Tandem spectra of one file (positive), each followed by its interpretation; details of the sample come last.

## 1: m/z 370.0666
> pic 121.0523 intensité 244 (C7H7NO+•)
> pic 124.0394 intensité 56 (C6H6NO2+)
> pic 138.0551 intensité 86 (C7H8NO2+)
> pic 139.0629 intensité 432 (C7H9NO2+•)
> pic 154.0498 intensité 64
> pic 185.0523 intensité 90 (C8H7F2N2O+)
> pic 186.0220 intensité 999 (C7H8NO3S+)
> pic 187.0257 intensité 71
Which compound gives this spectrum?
Tentatively COc1c(CS(=O)c2nc3ccc(OC(F)F)cc3[nH]2)[nH]ccc1=O (C15H13F2N3O4S, [M+H]+). Class: Benzimidazoles. tR 193 s.
Chance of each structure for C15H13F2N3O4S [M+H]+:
COc1c(CS(=O)c2nc3ccc(OC(F)F)cc3[nH]2)[nH]ccc1=O: 0.62
COc1ccnc(CS(=O)c2nc3ccc(OC(F)F)cc3[nH]2)c1O (in silico): 0.04
something else: 0.34

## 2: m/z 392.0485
> pic 57.0703 intensité 40 (C4H9+)
> pic 71.0857 intensité 49 (C5H11+)
> pic 132.0422 intensité 297 (C6H7NNaO+)
> pic 149.0234 intensité 335
> pic 150.0267 intensité 48
> pic 160.0369 intensité 999 (C7H7NNaO2+)
> pic 161.0452 intensité 188
What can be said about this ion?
Tentative composition C15H13F2N3NaO4S+. tR 193 s.
Chance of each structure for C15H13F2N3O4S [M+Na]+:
COc1c(CS(=O)c2nc3ccc(OC(F)F)cc3[nH]2)[nH]ccc1=O: 0.40
something else: 0.60

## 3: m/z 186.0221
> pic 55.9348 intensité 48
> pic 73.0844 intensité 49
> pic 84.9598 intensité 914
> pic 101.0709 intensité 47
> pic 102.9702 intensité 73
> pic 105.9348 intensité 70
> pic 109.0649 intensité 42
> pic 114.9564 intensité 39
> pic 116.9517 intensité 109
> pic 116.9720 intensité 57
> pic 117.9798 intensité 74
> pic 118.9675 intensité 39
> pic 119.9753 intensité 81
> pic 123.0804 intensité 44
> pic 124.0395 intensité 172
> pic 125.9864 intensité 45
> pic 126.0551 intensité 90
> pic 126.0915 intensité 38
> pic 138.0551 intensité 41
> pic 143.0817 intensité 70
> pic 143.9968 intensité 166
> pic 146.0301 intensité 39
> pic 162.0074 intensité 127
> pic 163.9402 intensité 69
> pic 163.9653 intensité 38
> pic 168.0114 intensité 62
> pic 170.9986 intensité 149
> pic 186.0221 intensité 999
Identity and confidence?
Fragments with one fitting formula: 126.0551 C6H8NO2+, 124.0395 C6H6NO2+. tR 194 s.

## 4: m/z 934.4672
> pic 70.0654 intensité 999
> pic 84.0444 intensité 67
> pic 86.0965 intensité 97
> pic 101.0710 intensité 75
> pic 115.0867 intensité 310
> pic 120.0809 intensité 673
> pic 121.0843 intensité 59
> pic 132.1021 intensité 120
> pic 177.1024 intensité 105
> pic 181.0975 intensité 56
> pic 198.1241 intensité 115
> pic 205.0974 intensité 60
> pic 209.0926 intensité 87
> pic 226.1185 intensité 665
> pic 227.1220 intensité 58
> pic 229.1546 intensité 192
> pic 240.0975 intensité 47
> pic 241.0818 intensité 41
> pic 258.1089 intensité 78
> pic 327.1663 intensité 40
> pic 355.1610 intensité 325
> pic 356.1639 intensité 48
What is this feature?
Fragments with one fitting formula: 132.1021 C6H14NO2+, 120.0809 C8H10N+, 115.0867 C5H11N2O+, 101.0710 C4H9N2O+, 86.0965 C5H12N+, 84.0444 C4H6NO+, 70.0654 C4H8N+. tR 195 s.

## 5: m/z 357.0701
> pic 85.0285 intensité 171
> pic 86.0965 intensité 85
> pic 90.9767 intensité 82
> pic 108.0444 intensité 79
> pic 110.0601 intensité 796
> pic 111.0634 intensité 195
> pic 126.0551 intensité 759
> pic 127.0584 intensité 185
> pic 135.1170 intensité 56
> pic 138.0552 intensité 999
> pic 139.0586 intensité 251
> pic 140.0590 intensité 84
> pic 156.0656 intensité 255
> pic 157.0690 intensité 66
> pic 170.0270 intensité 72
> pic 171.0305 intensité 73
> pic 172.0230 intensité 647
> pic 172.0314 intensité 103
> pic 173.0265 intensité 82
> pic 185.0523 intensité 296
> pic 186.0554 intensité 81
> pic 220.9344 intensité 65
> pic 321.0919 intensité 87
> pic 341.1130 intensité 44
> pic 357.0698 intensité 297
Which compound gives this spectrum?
Formula candidates: C18H14FN2O3S+ (score 0.64, explains 81%). Top candidate: [M+H]+ of C18H13FN2O3S. If C18H14FN2O3S+: fragments: 172.0230 C7H7FNOS+, 170.0270 C7H8NO2S+, 126.0551 C6H8NO2+, 110.0601 C6H8NO+, 108.0444 C6H6NO+, 85.0285 C4H5O2+. tR 196 s.

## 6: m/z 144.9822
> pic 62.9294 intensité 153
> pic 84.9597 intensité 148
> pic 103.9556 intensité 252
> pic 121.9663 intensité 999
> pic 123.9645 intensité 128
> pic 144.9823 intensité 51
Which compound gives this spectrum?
Likely inorganic or metal-containing ion. tR 196 s.

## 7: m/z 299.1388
> pic 85.0284 intensité 47 (C4H5O2+)
> pic 89.0597 intensité 30
> pic 91.8900 intensité 11
> pic 91.8930 intensité 12
> pic 133.0860 intensité 27
> pic 197.1077 intensité 12 (C13H13N2+)
> pic 198.1152 intensité 17
> pic 211.1229 intensité 26 (C14H15N2+ loss of C3H4O3)
> pic 212.1070 intensité 10 (C14H14NO+ loss of C3H5NO2)
> pic 212.1313 intensité 29 (C14H16N2+•)
> pic 225.1022 intensité 38 (C14H13N2O+ loss of C3H6O2)
> pic 226.0730 intensité 15
> pic 238.1224 intensité 12 (C16H16NO+ loss of CH3NO2)
> pic 239.1174 intensité 26 (C15H15N2O+ loss of C2H4O2)
> pic 240.1013 intensité 10 (C15H14NO2+ loss of C2H5NO)
> pic 240.1254 intensité 24 (C15H16N2O+•)
> pic 241.0966 intensité 31 (C14H13N2O2+ loss of C3H6O)
> pic 254.1171 intensité 37 (C16H16NO2+ loss of CH3NO)
> pic 255.1121 intensité 41 (C15H15N2O2+ loss of C2H4O)
> pic 257.1284 intensité 25 (C15H17N2O2+ loss of C2H2O)
> pic 271.1439 intensité 195 (C16H19N2O2+ loss of CO)
> pic 272.1476 intensité 35
> pic 282.1121 intensité 20 (C17H16NO3+ loss of NH3)
> pic 283.1063 intensité 33
> pic 283.1746 intensité 14
> pic 284.1149 intensité 46 (C16H16N2O3+•)
> pic 285.1187 intensité 14
> pic 299.1388 intensité 999 (C17H19N2O3+ (precursor))
Which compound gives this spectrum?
Likely formula C17H18N2O3 ([M+H]+, ion C17H19N2O3+). tR 197 s.

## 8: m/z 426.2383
> pic 76.9720 intensité 41
> pic 85.0283 intensité 43 (C4H5O2+)
> pic 86.0964 intensité 145 (C5H12N+)
> pic 95.0855 intensité 41 (C7H11+)
> pic 120.0809 intensité 999 (C8H10N+)
> pic 121.0841 intensité 77
> pic 126.0221 intensité 40
> pic 154.0551 intensité 41
> pic 165.0911 intensité 113 (C10H13O2+)
> pic 176.0252 intensité 41
> pic 233.1649 intensité 80 (C14H21N2O+)
> pic 234.0648 intensité 42
> pic 267.1487 intensité 178 (C17H19N2O+)
> pic 268.1526 intensité 69
> pic 279.1704 intensité 75 (C15H23N2O3+)
> pic 421.1200 intensité 42
What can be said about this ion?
[M+H]+ of C24H31N3O4; a weak lead is Leu-Phe-Phe, CC(C)CC(N)C(=O)NC(Cc1ccccc1)C(=O)NC(Cc1ccccc1)C(=O)O or something close to it. Class: Polypeptides. tR 197 s.
Chance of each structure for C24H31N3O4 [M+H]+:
Phe-Leu-Phe, CC(C)CC(NC(=O)C(N)Cc1ccccc1)C(=O)NC(Cc1ccccc1)C(=O)O: 0.25
Leu-Phe-Phe, CC(C)CC(N)C(=O)NC(Cc1ccccc1)C(=O)NC(Cc1ccccc1)C(=O)O: 0.14
Phe-Phe-Leu, CC(C)CC(NC(=O)C(Cc1ccccc1)NC(=O)C(N)Cc1ccccc1)C(=O)O: 0.04
Phe-Ile-Phe, CCC(C)C(NC(=O)C(N)Cc1ccccc1)C(=O)NC(Cc1ccccc1)C(=O)O: 0.03
something else: 0.54

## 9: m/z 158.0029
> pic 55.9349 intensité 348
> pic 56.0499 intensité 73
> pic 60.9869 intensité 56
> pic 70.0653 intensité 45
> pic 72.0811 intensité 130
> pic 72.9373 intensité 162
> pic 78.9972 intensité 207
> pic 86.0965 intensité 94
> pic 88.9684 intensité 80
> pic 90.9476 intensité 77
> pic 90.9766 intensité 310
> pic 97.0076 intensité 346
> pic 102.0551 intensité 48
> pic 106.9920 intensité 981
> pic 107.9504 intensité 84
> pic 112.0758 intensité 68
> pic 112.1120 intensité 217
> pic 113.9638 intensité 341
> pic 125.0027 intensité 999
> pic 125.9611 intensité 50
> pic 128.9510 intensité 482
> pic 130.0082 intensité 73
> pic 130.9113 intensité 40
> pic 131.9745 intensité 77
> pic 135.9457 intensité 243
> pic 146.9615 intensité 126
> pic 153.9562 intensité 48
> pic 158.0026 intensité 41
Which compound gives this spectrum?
No annotation. tR 198 s.

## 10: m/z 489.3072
> pic 70.0654 intensité 580 (C4H8N+)
> pic 72.0811 intensité 47 (C4H10N+)
> pic 86.0965 intensité 207 (C5H12N+)
> pic 91.8906 intensité 65
> pic 120.0809 intensité 313 (C8H10N+)
> pic 142.9387 intensité 40
> pic 229.1546 intensité 999 (C11H21N2O3+)
> pic 230.1582 intensité 99
> pic 233.1650 intensité 74 (C14H21N2O+)
Identity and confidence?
Likely formula C26H40N4O5 ([M+H]+, ion C26H41N4O5+). Class: Polypeptides. tR 198 s.

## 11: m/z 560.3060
> pic 86.0965 intensité 924 (C5H12N+)
> pic 130.0653 intensité 670 (C9H8N+)
> pic 132.0811 intensité 86 (C9H10N+)
> pic 132.1021 intensité 143 (C6H14NO2+)
> pic 141.0185 intensité 550 (C6H5O4+)
> pic 159.0917 intensité 652 (C10H11N2+)
> pic 160.0948 intensité 92
> pic 170.0600 intensité 402 (C11H8NO+)
> pic 198.1284 intensité 108 (C14H16N+)
> pic 215.1381 intensité 145
> pic 216.1019 intensité 694 (C13H14NO2+)
> pic 217.1055 intensité 132
> pic 225.1021 intensité 235 (C14H13N2O+)
> pic 245.1857 intensité 240 (C12H25N2O3+)
> pic 253.1946 intensité 136 (C19H25+)
> pic 271.1076 intensité 113 (C15H15N2O3+)
> pic 271.2053 intensité 663 (C19H27O+)
> pic 272.2093 intensité 102
> pic 288.1340 intensité 249 (C15H18N3O3+)
> pic 295.2059 intensité 110 (C21H27O+)
> pic 299.1034 intensité 200 (C16H15N2O4+)
> pic 313.2162 intensité 314 (C21H29O2+)
> pic 316.1289 intensité 593 (C16H18N3O4+)
> pic 317.1329 intensité 106
> pic 331.2266 intensité 999 (C21H31O3+)
> pic 332.2301 intensité 224
> pic 349.2373 intensité 139 (C21H33O4+)
> pic 429.2132 intensité 92 (C22H29N4O5+)
Which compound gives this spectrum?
Tentative composition C28H42N5O7+. This scan alone may not settle the call. tR 198 s.

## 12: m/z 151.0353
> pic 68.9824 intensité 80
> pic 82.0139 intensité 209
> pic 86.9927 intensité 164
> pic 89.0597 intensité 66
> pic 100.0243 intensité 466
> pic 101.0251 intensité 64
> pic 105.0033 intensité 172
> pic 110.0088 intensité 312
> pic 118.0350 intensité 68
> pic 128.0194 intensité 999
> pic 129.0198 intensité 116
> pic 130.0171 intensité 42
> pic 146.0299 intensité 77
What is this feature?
Reads as magnesium adduct ion (MgC5H7N2O2+). tR 201 s.

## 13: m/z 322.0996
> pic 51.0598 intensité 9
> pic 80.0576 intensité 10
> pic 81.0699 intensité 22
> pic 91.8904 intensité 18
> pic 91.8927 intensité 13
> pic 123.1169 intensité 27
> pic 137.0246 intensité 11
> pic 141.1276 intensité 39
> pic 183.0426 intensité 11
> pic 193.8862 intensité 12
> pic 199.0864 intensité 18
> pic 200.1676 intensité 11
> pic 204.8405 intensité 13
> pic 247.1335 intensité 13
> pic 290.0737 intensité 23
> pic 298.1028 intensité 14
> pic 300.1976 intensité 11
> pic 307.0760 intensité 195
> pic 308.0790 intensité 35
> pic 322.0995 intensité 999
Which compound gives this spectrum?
Formula candidates: C19H17NO2P+ (score 0.13, explains 40%). Mass differences fit CH4O to 290.0737. Fragments with one fitting formula: 81.0699 C6H9+. tR 203 s.

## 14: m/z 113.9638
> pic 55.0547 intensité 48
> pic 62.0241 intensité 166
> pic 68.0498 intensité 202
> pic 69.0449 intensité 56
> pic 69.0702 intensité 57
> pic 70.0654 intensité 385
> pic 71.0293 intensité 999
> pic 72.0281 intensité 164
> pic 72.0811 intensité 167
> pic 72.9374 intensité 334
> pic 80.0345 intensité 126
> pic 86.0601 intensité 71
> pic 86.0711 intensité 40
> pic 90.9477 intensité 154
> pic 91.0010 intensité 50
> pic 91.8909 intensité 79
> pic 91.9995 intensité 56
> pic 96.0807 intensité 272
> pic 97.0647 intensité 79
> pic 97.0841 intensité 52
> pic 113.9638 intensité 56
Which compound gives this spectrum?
No confident match or formula. tR 204 s.

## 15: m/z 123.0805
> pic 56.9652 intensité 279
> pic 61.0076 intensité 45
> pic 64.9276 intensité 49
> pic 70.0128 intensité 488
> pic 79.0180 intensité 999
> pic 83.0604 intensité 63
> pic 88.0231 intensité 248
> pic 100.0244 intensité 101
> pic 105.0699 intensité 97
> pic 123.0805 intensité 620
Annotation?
Likely formula C8H10O ([M+H]+, ion C8H11O+). tR 205 s.

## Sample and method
Species: Homo sapiens
Mass spectrometer: Q Exactive
Preparation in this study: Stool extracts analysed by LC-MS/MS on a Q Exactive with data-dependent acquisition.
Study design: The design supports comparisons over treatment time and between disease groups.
Run details: material: feces; clinical group: Crohn's disease; time: week 0
Title: Untargeted Metabolomics Samples UCSD
